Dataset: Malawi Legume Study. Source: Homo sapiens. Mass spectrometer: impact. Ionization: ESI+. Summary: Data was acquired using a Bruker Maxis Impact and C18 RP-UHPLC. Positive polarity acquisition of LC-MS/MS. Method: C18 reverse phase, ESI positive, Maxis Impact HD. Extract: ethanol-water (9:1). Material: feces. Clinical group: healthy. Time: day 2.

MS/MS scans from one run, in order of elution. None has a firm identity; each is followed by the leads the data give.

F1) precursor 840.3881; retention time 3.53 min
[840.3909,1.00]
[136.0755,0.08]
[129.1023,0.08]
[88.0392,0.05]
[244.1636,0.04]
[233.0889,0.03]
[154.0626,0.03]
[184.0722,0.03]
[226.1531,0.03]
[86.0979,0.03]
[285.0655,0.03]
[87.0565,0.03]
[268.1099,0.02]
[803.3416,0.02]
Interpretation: Small ions: 88.0392 C3H6NO2+, 87.0565 C3H7N2O+. Formula: undetermined. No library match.

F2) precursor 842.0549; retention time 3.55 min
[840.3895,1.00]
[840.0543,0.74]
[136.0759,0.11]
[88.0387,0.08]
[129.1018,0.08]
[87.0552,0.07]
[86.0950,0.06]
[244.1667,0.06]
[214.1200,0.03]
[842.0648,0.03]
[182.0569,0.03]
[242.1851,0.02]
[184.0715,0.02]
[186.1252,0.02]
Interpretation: Small ions: 88.0387 C3H6NO2+, 87.0552 C3H7N2O+. Formula: undetermined. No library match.

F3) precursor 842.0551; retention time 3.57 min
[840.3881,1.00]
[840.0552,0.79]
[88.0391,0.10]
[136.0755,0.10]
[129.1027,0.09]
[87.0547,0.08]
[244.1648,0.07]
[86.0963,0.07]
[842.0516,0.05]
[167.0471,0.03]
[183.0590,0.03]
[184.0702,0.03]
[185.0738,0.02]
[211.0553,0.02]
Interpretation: Small ions: 88.0391 C3H6NO2+, 87.0547 C3H7N2O+, 86.0963 C5H12N+. Formula: undetermined. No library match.

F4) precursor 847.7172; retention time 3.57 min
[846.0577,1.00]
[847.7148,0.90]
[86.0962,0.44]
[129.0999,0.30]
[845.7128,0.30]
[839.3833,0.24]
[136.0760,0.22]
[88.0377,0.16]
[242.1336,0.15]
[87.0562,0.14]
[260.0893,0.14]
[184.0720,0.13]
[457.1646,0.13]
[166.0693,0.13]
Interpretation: Small ions: 87.0562 C3H7N2O+, 86.0962 C5H12N+. Formula: undetermined. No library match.

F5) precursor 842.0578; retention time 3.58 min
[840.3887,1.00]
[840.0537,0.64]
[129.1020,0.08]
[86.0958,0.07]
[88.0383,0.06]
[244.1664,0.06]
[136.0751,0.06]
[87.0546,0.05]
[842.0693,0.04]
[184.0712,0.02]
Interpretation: Small ions: 88.0383 C3H6NO2+, 86.0958 C5H12N+. Formula: undetermined. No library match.

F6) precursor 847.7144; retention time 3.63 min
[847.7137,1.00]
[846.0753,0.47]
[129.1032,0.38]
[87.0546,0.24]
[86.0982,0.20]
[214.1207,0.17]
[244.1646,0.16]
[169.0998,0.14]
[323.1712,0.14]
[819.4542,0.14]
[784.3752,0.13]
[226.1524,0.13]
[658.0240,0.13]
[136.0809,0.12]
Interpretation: Small ions: 129.1032 C6H13N2O+, 87.0546 C3H7N2O+. Formula: undetermined. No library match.

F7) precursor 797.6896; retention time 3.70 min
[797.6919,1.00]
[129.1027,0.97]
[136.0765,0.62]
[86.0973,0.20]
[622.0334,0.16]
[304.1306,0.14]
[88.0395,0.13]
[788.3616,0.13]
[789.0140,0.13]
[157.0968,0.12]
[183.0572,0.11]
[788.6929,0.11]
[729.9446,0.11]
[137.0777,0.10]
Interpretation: Small ions: 136.0765 C8H10NO+, 88.0395 C3H6NO2+, 86.0973 C5H12N+. Commonly read as 136.0765 (tyrosine immonium), 86.0973 (leucine or isoleucine immonium), though other structures fit. Formula: undetermined. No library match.

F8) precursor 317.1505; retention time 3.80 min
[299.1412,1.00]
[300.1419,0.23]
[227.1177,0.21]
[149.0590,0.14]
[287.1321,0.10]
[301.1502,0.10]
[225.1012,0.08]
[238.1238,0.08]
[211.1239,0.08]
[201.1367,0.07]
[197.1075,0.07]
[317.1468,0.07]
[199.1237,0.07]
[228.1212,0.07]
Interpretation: Ion formula probably C17H21N2O4+.
Peaks:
149.0590 C9H9O2+ (loss of C8H12N2O2)
197.1075 C13H13N2+ (loss of C4H8O4)
199.1237 C13H15N2+ (loss of C4H6O4)
211.1239 C14H15N2+ (loss of C3H6O4)
225.1012 C14H13N2O+ (loss of C3H8O3)
227.1177 C14H15N2O+ (loss of C3H6O3)
238.1238 C16H16NO+ (loss of CH5NO3)
299.1412 C17H19N2O3+ (loss of H2O)
317.1468 C17H21N2O4+ (precursor)

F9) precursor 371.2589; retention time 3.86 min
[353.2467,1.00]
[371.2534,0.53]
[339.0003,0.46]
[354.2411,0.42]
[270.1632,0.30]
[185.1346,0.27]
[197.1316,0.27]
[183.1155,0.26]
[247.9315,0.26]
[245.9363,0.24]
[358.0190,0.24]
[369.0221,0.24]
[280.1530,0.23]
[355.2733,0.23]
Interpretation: Losses from the precursor: H2O to 353.2467. Formula: undetermined. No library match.

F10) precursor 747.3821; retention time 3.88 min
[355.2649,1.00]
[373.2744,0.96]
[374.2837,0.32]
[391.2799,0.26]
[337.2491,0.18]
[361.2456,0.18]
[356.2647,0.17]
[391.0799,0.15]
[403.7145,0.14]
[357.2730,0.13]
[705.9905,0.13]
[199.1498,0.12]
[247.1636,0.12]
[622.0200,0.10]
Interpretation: Ion formula probably C36H59O16+.
Peaks:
199.1498 C15H19+
355.2649 C24H35O2+
373.2744 C24H37O3+
391.0799 C22H15O7+

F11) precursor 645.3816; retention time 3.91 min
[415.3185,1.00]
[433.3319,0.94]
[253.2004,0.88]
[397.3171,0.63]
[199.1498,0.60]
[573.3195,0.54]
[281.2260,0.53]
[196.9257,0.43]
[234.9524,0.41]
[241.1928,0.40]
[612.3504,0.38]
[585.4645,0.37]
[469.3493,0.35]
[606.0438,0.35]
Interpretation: Losses from the precursor: C6H8O6 to 469.3493. Formula: undetermined. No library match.

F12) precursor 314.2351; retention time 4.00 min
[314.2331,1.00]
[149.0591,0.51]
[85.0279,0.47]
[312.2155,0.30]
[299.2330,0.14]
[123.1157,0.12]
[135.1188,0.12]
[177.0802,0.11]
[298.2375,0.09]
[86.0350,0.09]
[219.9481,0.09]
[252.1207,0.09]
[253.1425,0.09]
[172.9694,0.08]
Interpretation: Ion formula C17H32NO4+; adduct and structure open. A better scan would help confirm this.

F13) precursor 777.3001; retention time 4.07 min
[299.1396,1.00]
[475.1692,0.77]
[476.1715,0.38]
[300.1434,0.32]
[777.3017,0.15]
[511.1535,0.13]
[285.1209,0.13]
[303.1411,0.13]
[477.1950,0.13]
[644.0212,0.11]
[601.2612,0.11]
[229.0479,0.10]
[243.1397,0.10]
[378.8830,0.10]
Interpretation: C39H45N4O13+; most likely C39H44N4O13 as [M+H]+. No structure assigned. A better scan would help confirm this.
Peaks:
243.1397 C16H19O2+
299.1396 C17H19N2O3+
303.1411 C9H23N2O9+
777.3017 C39H45N4O13+ (precursor)

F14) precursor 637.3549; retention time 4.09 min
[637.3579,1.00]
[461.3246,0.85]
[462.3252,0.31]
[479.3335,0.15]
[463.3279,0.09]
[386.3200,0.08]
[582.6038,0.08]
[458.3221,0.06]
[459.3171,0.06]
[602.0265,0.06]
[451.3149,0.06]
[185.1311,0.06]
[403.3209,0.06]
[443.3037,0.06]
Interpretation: Ion formula probably C32H54NaO11+.
Peaks:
443.3037 C24H43O7+ (loss of C8H11NaO4)
451.3149 C28H44NaO3+ (loss of C4H10O8)
461.3246 C26H46NaO5+ (loss of C6H8O6)
637.3579 C32H54NaO11+ (precursor)

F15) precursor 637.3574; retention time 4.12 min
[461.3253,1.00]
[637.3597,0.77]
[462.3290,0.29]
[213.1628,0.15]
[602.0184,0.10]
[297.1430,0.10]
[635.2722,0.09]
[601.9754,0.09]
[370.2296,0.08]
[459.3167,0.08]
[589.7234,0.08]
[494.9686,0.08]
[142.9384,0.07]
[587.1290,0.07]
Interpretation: Ion formula probably C32H54NaO11+. A better scan would help confirm this.

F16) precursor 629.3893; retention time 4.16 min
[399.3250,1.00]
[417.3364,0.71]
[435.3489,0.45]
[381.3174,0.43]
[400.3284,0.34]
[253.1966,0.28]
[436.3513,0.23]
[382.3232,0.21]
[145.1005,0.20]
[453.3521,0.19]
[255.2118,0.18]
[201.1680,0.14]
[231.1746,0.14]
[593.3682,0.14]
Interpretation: C33H57O11+; most likely C33H56O11 as [M+H]+. No structure assigned. Likely class: Steroids and steroid derivatives.
Peaks:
145.1005 C11H13+
231.1746 C16H23O+
253.1966 C19H25+
255.2118 C19H27+
399.3250 C27H43O2+
417.3364 C27H45O3+
435.3489 C27H47O4+ (loss of C6H10O7)
593.3682 C33H53O9+ (loss of 2 H2O)

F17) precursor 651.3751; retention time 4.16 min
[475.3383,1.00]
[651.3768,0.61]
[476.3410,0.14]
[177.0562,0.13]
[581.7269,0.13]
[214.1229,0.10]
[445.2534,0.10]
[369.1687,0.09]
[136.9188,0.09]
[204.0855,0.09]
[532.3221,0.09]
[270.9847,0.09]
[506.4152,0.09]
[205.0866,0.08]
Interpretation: Ion formula probably C33H56NaO11+. A better scan would help confirm this.
Peaks:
205.0866 C12H13O3+
445.2534 C24H38NaO6+
475.3383 C27H48NaO5+ (loss of C6H8O6)
651.3768 C33H56NaO11+ (precursor)

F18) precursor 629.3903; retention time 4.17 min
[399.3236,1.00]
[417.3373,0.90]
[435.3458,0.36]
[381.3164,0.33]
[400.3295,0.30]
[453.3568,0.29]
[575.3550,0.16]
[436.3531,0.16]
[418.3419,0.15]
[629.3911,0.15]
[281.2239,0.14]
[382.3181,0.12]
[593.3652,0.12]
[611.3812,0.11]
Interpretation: C33H57O11+; most likely C33H56O11 as [M+H]+. No structure assigned.
Peaks:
399.3236 C27H43O2+
417.3373 C27H45O3+
435.3458 C27H47O4+ (loss of C6H10O7)
453.3568 C27H49O5+ (loss of C6H8O6)
575.3550 C33H51O8+ (loss of 3 H2O)
593.3652 C33H53O9+ (loss of 2 H2O)
611.3812 C33H55O10+ (loss of H2O)
629.3911 C33H57O11+ (precursor)

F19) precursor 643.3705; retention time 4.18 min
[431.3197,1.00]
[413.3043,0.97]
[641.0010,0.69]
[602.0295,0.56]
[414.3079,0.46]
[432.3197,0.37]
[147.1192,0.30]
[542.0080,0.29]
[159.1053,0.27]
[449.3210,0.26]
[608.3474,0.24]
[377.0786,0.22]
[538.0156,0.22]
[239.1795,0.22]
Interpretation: Ion formula C33H55O12+; adduct and structure open. A better scan would help confirm this. Some main peaks are unassigned, so the spectrum may be mixed.

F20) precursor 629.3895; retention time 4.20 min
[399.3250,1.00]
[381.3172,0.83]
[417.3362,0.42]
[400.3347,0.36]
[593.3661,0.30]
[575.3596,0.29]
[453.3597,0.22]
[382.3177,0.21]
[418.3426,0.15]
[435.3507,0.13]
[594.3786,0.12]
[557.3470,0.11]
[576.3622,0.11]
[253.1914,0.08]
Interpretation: C33H57O11+; most likely C33H56O11 as [M+H]+. No structure assigned. Likely class: Steroids and steroid derivatives.
Peaks:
399.3250 C27H43O2+
417.3362 C27H45O3+
435.3507 C27H47O4+ (loss of C6H10O7)
453.3597 C27H49O5+ (loss of C6H8O6)
557.3470 C33H49O7+ (loss of H8O4)
575.3596 C33H51O8+ (loss of 3 H2O)
593.3661 C33H53O9+ (loss of 2 H2O)

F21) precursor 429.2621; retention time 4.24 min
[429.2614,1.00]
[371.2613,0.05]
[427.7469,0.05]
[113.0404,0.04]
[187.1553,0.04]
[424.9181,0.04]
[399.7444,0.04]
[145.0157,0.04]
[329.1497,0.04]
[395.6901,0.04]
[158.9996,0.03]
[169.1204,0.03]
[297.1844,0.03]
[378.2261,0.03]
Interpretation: Ion formula probably C24H38NaO5+.

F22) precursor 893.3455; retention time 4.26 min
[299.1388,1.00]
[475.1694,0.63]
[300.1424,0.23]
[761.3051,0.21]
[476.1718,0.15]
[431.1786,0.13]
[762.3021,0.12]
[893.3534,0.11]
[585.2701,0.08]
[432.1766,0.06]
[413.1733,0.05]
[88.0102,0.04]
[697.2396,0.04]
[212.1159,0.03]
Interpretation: C44H53N4O16+; most likely C44H52N4O16 as [M+H]+. No structure assigned.
Candidates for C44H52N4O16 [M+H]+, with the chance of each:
C=CC1=C(C)C(=Cc2c(C)c(CCC(=O)O)c(Cc3[nH]c(C=C4NC(=O)C(C)=C4C=C)c(C)c3CCC(=O)OC3OCC(O)C(O)C3O)n2C2OC(C(=O)O)C(O)C(O)C2O)NC1=O (in silico), p=0.04
C=CC1=C(C)C(=Cc2[nH]c(Cc3[nH]c(C=C4NC(=O)C(C)=C4C=C)c(C)c3CCC(=O)OC3OCC(O)C(O)C3O)c(CCC(=O)OC3OC(C(=O)O)C(O)C(O)C3O)c2C)NC1=O (in silico), p=0.03
C=CC1=C(C)C(=Cc2c(C)c(CCC(=O)O)c(Cc3[nH]c(C=C4NC(=O)C(C)=C4C=C)c(C)c3CCC(=O)OC3OC(C(=O)O)C(O)C(O)C3O)n2C2OC(CO)C(O)C2O)NC1=O (in silico), p=0.03
other, p=0.90
Peaks:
299.1388 C17H19N2O3+
761.3051 C39H45N4O12+ (loss of C5H8O4)
893.3534 C44H53N4O16+ (precursor)

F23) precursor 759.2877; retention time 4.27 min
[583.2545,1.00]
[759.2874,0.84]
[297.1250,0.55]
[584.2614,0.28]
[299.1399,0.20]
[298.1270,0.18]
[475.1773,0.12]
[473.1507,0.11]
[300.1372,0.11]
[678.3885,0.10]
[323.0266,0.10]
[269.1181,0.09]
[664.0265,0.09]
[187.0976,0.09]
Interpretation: C39H43N4O12+; most likely C39H42N4O12 as [M+H]+. No structure assigned. A better scan would help confirm this.
Peaks:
269.1181 C17H17O3+
297.1250 C17H17N2O3+
299.1399 C17H19N2O3+
300.1372 C21H18NO+
759.2874 C39H43N4O12+ (precursor)

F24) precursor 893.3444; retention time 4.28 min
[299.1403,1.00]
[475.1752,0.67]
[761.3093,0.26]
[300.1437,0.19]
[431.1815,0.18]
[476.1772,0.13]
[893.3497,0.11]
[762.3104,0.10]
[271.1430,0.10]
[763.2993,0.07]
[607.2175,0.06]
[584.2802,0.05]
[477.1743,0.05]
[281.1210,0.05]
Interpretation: C44H53N4O16+; most likely C44H52N4O16 as [M+H]+. No structure assigned.
Candidates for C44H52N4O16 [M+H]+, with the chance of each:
C=CC1=C(C)C(=Cc2c(C)c(CCC(=O)O)c(Cc3[nH]c(C=C4NC(=O)C(C)=C4C=C)c(C)c3CCC(=O)OC3OCC(O)C(O)C3O)n2C2OC(C(=O)O)C(O)C(O)C2O)NC1=O (in silico), p=0.04
C=CC1=C(C)C(=Cc2[nH]c(Cc3[nH]c(C=C4NC(=O)C(C)=C4C=C)c(C)c3CCC(=O)OC3OCC(O)C(O)C3O)c(CCC(=O)OC3OC(C(=O)O)C(O)C(O)C3O)c2C)NC1=O (in silico), p=0.03
C=CC1=C(C)C(=Cc2c(C)c(CCC(=O)O)c(Cc3[nH]c(C=C4NC(=O)C(C)=C4C=C)c(C)c3CCC(=O)OC3OC(C(=O)O)C(O)C(O)C3O)n2C2OC(CO)C(O)C2O)NC1=O (in silico), p=0.03
other, p=0.90
Peaks:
271.1430 C16H19N2O2+
299.1403 C17H19N2O3+
893.3497 C44H53N4O16+ (precursor)

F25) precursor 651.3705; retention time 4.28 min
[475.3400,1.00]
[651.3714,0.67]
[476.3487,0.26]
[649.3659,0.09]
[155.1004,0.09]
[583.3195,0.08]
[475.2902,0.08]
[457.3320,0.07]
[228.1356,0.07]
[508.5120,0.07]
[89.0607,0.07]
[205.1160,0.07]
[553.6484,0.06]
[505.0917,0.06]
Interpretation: Ion formula probably C33H56NaO11+. A better scan would help confirm this.
Peaks:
89.0607 C4H9O2+
475.3400 C27H48NaO5+ (loss of C6H8O6)
651.3714 C33H56NaO11+ (precursor)

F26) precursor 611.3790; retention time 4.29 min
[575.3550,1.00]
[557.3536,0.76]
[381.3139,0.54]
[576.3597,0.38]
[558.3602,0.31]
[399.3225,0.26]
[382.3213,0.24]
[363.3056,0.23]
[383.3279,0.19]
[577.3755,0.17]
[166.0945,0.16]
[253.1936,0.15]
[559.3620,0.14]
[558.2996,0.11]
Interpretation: Ion formula probably C33H55O10+.

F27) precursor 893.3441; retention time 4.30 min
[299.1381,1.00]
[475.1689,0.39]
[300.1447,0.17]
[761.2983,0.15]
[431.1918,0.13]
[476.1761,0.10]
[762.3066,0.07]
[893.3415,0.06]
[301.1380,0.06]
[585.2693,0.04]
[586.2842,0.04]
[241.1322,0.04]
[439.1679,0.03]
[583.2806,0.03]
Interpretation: C44H53N4O16+; most likely C44H52N4O16 as [M+H]+. No structure assigned.
Candidates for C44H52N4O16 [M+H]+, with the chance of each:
C=CC1=C(C)C(=Cc2c(C)c(CCC(=O)O)c(Cc3[nH]c(C=C4NC(=O)C(C)=C4C=C)c(C)c3CCC(=O)OC3OCC(O)C(O)C3O)n2C2OC(C(=O)O)C(O)C(O)C2O)NC1=O (in silico), p=0.04
C=CC1=C(C)C(=Cc2[nH]c(Cc3[nH]c(C=C4NC(=O)C(C)=C4C=C)c(C)c3CCC(=O)OC3OCC(O)C(O)C3O)c(CCC(=O)OC3OC(C(=O)O)C(O)C(O)C3O)c2C)NC1=O (in silico), p=0.03
C=CC1=C(C)C(=Cc2c(C)c(CCC(=O)O)c(Cc3[nH]c(C=C4NC(=O)C(C)=C4C=C)c(C)c3CCC(=O)OC3OC(C(=O)O)C(O)C(O)C3O)n2C2OC(CO)C(O)C2O)NC1=O (in silico), p=0.03
other, p=0.90
Peaks:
299.1381 C17H19N2O3+
300.1447 C14H22NO6+
301.1380 C13H21N2O6+
893.3415 C44H53N4O16+ (precursor)

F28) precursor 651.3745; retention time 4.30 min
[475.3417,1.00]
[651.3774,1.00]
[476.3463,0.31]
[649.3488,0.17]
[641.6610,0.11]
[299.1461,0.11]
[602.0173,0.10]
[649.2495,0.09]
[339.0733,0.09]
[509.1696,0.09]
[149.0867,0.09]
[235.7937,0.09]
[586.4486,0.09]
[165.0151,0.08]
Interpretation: Ion formula probably C33H56NaO11+. A better scan would help confirm this.
Peaks:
165.0151 C6H6NaO4+
299.1461 C13H24NaO6+
339.0733 C15H15O9+
651.3774 C33H56NaO11+ (precursor)

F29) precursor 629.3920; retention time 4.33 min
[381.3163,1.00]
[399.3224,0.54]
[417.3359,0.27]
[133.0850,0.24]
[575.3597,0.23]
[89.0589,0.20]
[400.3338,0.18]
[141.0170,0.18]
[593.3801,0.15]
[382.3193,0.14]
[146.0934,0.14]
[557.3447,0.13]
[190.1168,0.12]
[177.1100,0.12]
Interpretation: Ion formula probably C33H57O11+.
